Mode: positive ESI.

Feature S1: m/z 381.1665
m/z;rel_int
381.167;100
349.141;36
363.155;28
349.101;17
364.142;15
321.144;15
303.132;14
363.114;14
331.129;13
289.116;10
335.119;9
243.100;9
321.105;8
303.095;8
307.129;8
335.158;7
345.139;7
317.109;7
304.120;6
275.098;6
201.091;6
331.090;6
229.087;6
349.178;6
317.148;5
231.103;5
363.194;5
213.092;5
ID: C18H25N2O7+; most likely C18H24N2O7 as [M+H]+. No structure assigned. A better scan would help confirm this. RT 227 s.

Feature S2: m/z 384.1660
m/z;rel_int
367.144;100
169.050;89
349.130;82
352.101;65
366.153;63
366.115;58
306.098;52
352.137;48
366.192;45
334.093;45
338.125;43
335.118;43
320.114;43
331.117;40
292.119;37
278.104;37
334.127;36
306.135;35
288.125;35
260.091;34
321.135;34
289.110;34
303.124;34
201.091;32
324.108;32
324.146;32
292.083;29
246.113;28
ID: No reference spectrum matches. No confident formula. Precursor loses C2H6O to 338.125. Small ions: 169.050 C8H9O4+. RT 228 s.

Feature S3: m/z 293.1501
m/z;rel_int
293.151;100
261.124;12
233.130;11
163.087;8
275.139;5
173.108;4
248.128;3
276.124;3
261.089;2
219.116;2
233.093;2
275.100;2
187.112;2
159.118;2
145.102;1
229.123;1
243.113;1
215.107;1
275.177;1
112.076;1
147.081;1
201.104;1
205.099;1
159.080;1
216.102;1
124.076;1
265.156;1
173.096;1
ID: C15H21N2O4+; most likely C15H20N2O4 as [M+H]+. No structure assigned. RT 230 s.

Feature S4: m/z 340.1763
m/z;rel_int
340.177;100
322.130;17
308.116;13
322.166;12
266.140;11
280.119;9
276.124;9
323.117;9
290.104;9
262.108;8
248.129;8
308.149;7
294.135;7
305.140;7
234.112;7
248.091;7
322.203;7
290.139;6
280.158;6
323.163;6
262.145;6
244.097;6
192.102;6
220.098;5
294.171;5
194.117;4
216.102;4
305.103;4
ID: Ion formula probably C17H26NO6+. This ion alone may not settle the call. RT 230 s.

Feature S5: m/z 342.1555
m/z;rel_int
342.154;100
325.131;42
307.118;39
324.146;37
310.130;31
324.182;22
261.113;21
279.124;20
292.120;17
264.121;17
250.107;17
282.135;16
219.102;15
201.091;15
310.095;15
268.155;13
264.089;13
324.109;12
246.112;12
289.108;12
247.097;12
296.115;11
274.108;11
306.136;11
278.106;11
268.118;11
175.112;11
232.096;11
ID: Ion formula probably C16H24NO7+. RT 230 s.

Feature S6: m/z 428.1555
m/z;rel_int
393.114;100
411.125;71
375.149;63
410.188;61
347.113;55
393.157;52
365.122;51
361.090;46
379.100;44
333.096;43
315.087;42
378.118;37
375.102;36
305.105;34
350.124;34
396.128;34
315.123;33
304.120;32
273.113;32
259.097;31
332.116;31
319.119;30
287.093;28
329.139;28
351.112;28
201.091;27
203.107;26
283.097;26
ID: Ion formula C19H26NO10+; adduct and structure open. RT 230 s.

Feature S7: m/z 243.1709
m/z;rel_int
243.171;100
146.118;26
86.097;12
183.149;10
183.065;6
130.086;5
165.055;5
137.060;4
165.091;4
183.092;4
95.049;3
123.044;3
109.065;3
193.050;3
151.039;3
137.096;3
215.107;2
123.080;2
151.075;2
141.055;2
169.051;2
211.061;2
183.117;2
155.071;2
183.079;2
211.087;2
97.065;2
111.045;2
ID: C12H23N2O3+; most likely C12H22N2O3 as [M+H]+. No structure assigned. Class: Carboxylic acids and derivatives. A better scan would help confirm this. RT 231 s.

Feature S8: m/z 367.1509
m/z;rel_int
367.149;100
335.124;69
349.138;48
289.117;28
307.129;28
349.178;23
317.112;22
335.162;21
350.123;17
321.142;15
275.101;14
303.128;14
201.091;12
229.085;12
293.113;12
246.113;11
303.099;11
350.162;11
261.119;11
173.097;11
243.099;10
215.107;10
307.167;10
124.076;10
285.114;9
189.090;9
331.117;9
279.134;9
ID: Ion formula probably C17H23N2O7+. RT 231 s.

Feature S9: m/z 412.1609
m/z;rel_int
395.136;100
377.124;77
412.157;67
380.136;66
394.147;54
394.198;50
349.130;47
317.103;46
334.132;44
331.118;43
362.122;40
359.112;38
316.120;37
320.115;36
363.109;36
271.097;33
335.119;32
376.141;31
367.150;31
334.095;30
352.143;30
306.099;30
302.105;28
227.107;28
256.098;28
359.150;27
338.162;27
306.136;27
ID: Ion formula probably C19H26NO9+. This ion alone may not settle the call. RT 232 s.

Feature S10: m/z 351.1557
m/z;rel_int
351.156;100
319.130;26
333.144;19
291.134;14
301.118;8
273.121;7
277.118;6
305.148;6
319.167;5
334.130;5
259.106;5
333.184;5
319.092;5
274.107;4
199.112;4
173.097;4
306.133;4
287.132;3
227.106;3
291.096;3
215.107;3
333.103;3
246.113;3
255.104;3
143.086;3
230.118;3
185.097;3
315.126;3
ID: Ion formula C17H23N2O6+; adduct and structure open. A better scan would help confirm this. RT 232 s.

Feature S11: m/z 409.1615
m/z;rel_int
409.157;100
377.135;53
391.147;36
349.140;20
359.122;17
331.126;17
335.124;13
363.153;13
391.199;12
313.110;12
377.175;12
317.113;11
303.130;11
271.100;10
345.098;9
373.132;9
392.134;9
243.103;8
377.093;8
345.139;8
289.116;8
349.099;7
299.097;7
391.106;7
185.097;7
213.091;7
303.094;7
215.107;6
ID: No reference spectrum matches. No confident formula. Precursor loses CH4O to 377.135, C2H4O2 to 349.140. RT 233 s.

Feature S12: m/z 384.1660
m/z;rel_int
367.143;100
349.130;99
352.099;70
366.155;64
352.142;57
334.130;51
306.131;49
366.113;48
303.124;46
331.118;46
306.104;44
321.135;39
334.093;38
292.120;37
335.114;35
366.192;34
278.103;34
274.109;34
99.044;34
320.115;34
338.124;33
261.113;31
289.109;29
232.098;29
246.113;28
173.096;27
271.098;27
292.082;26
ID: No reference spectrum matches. No confident formula. Precursor loses H2O to 366.155, H2O + NH3 to 349.130, C2H6O to 338.124. Small ions: 99.044 C5H7O2+. RT 233 s.

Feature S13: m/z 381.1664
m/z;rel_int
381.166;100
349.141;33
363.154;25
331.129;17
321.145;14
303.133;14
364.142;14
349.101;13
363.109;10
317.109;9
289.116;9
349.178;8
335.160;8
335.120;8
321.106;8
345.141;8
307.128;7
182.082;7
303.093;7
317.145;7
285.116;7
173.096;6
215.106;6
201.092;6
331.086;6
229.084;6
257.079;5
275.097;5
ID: Ion formula probably C18H25N2O7+. A better scan would help confirm this. RT 233 s.

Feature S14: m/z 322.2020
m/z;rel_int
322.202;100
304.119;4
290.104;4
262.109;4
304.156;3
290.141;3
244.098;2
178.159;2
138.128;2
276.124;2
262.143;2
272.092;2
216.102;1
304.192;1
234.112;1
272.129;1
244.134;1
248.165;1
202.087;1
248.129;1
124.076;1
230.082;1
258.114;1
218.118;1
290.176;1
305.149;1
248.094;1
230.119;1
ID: Ion formula probably C18H28NO4+. A better scan would help confirm this. RT 234 s.

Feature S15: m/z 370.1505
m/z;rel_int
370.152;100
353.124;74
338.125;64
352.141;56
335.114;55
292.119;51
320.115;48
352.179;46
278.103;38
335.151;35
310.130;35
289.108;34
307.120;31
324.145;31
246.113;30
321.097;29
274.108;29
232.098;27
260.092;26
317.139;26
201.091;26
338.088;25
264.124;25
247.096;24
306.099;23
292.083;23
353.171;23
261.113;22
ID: Ion formula probably C17H24NO8+. RT 234 s.

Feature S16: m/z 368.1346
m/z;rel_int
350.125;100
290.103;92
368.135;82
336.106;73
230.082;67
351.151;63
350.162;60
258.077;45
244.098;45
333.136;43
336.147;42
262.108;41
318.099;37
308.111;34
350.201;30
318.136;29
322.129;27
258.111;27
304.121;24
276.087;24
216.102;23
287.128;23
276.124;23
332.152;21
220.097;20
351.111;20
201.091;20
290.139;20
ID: Ion formula probably C17H22NO8+. RT 235 s.

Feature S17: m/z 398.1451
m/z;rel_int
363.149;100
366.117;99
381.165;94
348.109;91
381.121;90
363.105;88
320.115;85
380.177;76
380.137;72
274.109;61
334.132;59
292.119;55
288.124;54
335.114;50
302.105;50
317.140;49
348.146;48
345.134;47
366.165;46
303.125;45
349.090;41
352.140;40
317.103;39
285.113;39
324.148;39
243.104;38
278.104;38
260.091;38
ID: Ion formula probably C18H24NO9+. RT 236 s.

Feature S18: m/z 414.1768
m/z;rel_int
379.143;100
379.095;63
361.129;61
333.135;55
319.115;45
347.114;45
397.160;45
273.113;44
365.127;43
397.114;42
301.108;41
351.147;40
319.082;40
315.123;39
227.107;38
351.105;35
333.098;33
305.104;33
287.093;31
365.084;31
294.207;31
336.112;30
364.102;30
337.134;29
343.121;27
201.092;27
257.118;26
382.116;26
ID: Ion formula C19H28NO9+; adduct and structure open. RT 236 s.

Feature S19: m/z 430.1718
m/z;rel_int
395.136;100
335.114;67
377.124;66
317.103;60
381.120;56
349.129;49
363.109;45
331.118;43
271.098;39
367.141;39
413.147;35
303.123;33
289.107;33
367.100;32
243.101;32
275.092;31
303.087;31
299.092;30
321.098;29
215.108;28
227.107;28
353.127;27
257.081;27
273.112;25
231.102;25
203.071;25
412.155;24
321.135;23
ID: C19H28NO10+; most likely C19H24O10 as [M+NH4]+. No structure assigned. RT 237 s.

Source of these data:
Source given for the study: environmental samples
Instrument: Q Exactive
Setting: Station M
Extract: solid phase extraction (PPL), methanol
Method: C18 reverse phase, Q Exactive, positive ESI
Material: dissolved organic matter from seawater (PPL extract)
Dataset: Lab ETNP 2017 and 2018
Keywords: DOM, marine metabolomes
MassIVE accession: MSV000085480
